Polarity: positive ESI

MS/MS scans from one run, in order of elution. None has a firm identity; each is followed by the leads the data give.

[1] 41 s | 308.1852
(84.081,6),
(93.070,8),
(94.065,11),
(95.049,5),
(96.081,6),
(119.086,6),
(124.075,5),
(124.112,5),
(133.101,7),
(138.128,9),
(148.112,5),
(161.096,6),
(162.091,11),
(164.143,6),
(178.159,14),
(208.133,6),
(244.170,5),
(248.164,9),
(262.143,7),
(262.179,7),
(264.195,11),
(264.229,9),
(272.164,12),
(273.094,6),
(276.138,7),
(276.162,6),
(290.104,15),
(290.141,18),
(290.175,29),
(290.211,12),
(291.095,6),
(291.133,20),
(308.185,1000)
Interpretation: Likely formula C17H25NO4 ([M+H]+, ion C17H26NO4+). Confidence 0.72.
Annotated peaks: 308.185 C17H26NO4+ (precursor) | 290.175 C17H24NO3+ | 272.164 C17H22NO2+ | 264.195 C16H26NO2+ | 262.179 C16H24NO2+ | 262.143 C15H20NO3+ | 248.164 C15H22NO2+ | 244.170 C16H22NO+ | 208.133 C12H18NO2+ | 178.159 C12H20N+ | 164.143 C11H18N+ | 162.091 C10H12NO+ | 161.096 C11H13O+ | 148.112 C10H14N+ | 138.128 C9H16N+ | 124.112 C8H14N+ | 124.075 C7H10NO+ | 119.086 C9H11+ | 96.081 C6H10N+ | 95.049 C6H7O+ | 94.065 C6H8N+ | 93.070 C7H9+ | 84.081 C5H10N+

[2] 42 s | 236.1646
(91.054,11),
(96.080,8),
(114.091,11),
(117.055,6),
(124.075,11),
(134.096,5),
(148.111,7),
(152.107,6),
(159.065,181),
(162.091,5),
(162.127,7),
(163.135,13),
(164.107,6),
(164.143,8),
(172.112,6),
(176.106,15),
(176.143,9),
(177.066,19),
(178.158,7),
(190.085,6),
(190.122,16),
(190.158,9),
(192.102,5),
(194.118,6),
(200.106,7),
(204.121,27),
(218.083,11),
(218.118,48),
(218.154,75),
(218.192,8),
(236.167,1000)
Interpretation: Losses from the precursor: H2O to 218.154. Fragments with one fitting formula: 124.075 C7H10NO+, 114.091 C6H12NO+, 91.054 C7H7+.

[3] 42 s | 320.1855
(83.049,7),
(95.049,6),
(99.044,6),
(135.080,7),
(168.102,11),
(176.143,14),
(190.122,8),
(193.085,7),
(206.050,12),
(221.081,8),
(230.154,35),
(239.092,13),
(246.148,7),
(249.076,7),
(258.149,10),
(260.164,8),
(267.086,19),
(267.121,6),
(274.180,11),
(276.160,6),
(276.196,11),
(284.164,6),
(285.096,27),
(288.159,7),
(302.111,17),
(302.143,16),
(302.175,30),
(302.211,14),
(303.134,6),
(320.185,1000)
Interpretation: Best ion formula, uncertain: C18H26NO4+. A better scan would help confirm this. Confidence 0.83.
Annotated peaks: 320.185 C18H26NO4+ (precursor) | 302.175 C18H24NO3+ | 288.159 C17H22NO3+ | 284.164 C18H22NO2+ | 276.196 C17H26NO2+ | 276.160 C16H22NO3+ | 274.180 C17H24NO2+ | 260.164 C16H22NO2+ | 258.149 C16H20NO2+ | 246.148 C15H20NO2+ | 230.154 C15H20NO+ | 221.081 C12H13O4+ | 193.085 C11H13O3+ | 190.122 C12H16NO+ | 176.143 C12H18N+ | 168.102 C9H14NO2+ | 135.080 C9H11O+ | 99.044 C5H7O2+ | 95.049 C6H7O+ | 83.049 C5H7O+

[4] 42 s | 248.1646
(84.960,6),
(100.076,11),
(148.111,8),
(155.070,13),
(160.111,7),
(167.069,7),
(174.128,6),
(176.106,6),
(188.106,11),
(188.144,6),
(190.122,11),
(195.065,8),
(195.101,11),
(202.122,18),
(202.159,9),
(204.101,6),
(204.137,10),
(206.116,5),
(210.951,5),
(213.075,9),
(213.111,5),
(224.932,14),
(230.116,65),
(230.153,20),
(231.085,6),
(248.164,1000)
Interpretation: The ion is C15H22NO2+.

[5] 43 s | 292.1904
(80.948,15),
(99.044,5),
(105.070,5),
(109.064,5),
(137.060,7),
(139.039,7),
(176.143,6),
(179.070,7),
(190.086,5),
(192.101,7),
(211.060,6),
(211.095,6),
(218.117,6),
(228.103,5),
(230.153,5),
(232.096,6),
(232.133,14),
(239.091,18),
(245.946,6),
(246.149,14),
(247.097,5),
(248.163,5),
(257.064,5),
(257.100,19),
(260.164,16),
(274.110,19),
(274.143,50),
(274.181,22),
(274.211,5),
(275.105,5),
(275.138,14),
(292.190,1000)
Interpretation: Best ion formula, uncertain: C17H26NO3+.

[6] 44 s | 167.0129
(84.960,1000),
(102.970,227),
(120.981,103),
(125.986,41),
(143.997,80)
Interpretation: Likely inorganic or metal-containing ion. Confidence 0.80.

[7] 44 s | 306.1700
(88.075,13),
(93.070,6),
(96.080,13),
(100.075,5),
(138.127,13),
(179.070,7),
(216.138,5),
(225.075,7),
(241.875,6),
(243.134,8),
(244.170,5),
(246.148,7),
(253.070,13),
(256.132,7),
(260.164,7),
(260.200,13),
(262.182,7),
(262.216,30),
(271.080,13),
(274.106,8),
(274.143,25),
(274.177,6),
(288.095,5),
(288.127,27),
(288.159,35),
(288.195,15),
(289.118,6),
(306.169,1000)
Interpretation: Likely formula C17H23NO4 ([M+H]+, ion C17H24NO4+).

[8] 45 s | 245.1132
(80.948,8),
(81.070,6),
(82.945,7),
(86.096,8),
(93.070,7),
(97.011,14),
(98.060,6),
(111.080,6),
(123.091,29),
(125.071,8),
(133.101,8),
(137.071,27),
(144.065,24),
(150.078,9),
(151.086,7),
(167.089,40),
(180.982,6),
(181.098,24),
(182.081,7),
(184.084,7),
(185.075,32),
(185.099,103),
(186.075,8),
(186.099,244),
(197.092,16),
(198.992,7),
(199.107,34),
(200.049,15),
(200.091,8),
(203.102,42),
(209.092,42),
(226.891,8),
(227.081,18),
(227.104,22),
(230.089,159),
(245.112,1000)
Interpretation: Tentatively palythine, COC1C(=N)CC(O)(CO)CC1=NCC(=O)O (C10H16N2O5, [M+H]+). Confidence 0.66.
Ranked candidates for C10H16N2O5 [M+H]+: palythine, COC1C(=N)CC(O)(CO)CC1=NCC(=O)O 66% | none of these 34%
Annotated peaks: 245.112 C10H17N2O5+ (precursor) | 230.089 C9H14N2O5+• | 209.092 C10H13N2O3+ | 203.102 C8H15N2O4+ | 199.107 C9H15N2O3+ | 197.092 C9H13N2O3+ | 181.098 C9H13N2O2+ | 144.065 C6H10NO3+ | 137.071 C7H9N2O+ | 123.091 C7H11N2+

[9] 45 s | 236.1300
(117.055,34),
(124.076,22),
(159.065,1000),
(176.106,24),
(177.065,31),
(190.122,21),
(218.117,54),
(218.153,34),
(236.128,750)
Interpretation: Best ion formula, uncertain: C13H18NO3+.

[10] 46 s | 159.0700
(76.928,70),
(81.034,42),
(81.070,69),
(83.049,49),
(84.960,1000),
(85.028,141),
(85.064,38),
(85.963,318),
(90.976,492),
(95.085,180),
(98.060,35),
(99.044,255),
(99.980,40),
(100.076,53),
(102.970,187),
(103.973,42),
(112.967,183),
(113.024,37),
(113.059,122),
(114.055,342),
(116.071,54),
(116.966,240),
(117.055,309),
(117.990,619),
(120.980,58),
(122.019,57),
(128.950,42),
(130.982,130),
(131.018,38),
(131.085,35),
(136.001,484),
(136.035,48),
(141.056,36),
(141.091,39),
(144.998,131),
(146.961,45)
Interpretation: Fragments with one fitting formula: 100.076 C5H10NO+, 95.085 C7H11+, 81.070 C6H9+.

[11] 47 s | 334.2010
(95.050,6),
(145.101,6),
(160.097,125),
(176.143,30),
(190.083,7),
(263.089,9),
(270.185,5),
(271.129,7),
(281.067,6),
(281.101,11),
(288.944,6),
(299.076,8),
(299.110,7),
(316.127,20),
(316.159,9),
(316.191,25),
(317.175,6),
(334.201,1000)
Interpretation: Best ion formula, uncertain: C19H28NO4+. Confidence 0.85.
Annotated peaks: 334.201 C19H28NO4+ (precursor) | 317.175 C19H25O4+ | 316.191 C19H26NO3+ | 270.185 C18H24NO+ | 176.143 C12H18N+ | 160.097 C7H14NO3+ | 95.050 C6H7O+

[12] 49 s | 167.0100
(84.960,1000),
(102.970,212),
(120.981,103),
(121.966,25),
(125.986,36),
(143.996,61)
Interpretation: Probably not a sample metabolite as such: calcium adduct ion, CaC3H8N2O2Na+. Confidence 0.86.

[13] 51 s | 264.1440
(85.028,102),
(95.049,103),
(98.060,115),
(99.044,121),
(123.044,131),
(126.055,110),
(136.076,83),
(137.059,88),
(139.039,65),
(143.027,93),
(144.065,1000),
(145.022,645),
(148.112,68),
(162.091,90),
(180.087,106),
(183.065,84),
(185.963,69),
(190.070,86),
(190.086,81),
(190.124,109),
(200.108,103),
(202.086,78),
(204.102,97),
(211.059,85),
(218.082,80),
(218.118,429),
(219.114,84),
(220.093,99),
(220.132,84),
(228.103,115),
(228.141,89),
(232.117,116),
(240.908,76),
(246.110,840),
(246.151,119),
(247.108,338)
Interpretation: Likely inorganic or metal-containing ion. A better scan would help confirm this. Confidence 0.78.

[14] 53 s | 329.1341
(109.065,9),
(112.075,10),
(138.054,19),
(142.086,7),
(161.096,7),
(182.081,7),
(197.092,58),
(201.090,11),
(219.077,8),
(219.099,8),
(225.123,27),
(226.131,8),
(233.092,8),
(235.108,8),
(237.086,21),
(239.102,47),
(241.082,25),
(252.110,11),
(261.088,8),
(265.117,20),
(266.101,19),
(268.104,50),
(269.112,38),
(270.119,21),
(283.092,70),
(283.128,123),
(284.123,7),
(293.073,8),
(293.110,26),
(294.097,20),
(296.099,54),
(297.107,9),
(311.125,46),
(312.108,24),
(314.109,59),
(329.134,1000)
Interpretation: Tentatively CC=C(NC1=C(OC)C(=NCC(=O)O)CC(O)(CO)C1)C(=O)O (C14H20N2O7, [M+H]+). Confidence 0.55.
Ranked candidates for C14H20N2O7 [M+H]+: CC=C(NC1=C(OC)C(=NCC(=O)O)CC(O)(CO)C1)C(=O)O 55% | COC1=C(NCC(=O)O)CC(=CO)C=C1NC(C(=O)O)C(C)O 9% | none of these 36%
Annotated peaks: 329.134 C14H21N2O7+ (precursor) | 314.109 C13H18N2O7+• | 312.108 C14H18NO7+ | 311.125 C14H19N2O6+ | 297.107 C13H17N2O6+ | 296.099 C13H16N2O6+• | 294.097 C14H16NO6+ | 283.128 C13H19N2O5+ | 283.092 C12H15N2O6+ | 269.112 C12H17N2O5+ | 268.104 C12H16N2O5+• | 266.101 C13H16NO5+ | 265.117 C13H17N2O4+ | 241.082 C10H13N2O5+ | 239.102 C11H15N2O4+ | 237.086 C11H13N2O4+ | 235.108 C12H15N2O3+ | 233.092 C12H13N2O3+ | 225.123 C11H17N2O3+ | 201.090 C13H13O2+ | 197.092 C9H13N2O3+ | 182.081 C9H12NO3+ | 161.096 C11H13O+ | 142.086 C7H12NO2+ | 138.054 C7H8NO2+ | 112.075 C6H10NO+ | 109.065 C7H9O+

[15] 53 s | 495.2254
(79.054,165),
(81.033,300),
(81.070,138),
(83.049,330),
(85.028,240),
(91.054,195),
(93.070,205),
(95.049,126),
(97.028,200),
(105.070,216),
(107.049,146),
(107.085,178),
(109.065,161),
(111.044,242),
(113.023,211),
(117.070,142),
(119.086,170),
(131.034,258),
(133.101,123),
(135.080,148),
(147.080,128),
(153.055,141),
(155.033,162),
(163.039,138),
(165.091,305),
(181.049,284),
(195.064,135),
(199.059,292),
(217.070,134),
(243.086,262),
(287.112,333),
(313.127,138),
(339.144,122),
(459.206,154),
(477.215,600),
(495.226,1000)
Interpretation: Losses from the precursor: H2O to 477.215. Ranked ion formulas (unconfirmed): C22H39O10S+, score 0.89. If C22H39O10S+: main product ions: 477.215 C22H37O9S+, 459.206 C22H35O8S+, 313.127 C15H21O7+, 287.112 C13H19O7+, 243.086 C11H15O6+, 217.070 C9H13O6+, 199.059 C9H11O5+, 195.064 C10H11O4+, 181.049 C9H9O4+, 165.091 C10H13O2+, 163.039 C9H7O3+, 155.033 C7H7O4+, 153.055 C8H9O3+, 147.080 C10H11O+, 135.080 C9H11O+, 131.034 C5H7O4+, 119.086 C9H11+, 117.070 C9H9+, 113.023 C5H5O3+, 111.044 C6H7O2+, 109.065 C7H9O+, 107.085 C8H11+, 107.049 C7H7O+, 105.070 C8H9+, 97.028 C5H5O2+, 95.049 C6H7O+, 93.070 C7H9+, 91.054 C7H7+, 85.028 C4H5O2+, 83.049 C5H7O+, 81.070 C6H9+, 81.033 C5H5O+, 79.054 C6H7+.

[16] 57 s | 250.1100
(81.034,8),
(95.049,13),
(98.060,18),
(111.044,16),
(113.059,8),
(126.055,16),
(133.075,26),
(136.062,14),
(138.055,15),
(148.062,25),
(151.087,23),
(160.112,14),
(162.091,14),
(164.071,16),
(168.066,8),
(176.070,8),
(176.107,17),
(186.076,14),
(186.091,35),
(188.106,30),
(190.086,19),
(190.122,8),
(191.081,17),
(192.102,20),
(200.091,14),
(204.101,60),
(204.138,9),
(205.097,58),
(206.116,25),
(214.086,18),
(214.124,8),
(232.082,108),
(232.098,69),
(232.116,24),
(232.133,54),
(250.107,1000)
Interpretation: Best ion formula, uncertain: C13H16NO4+.
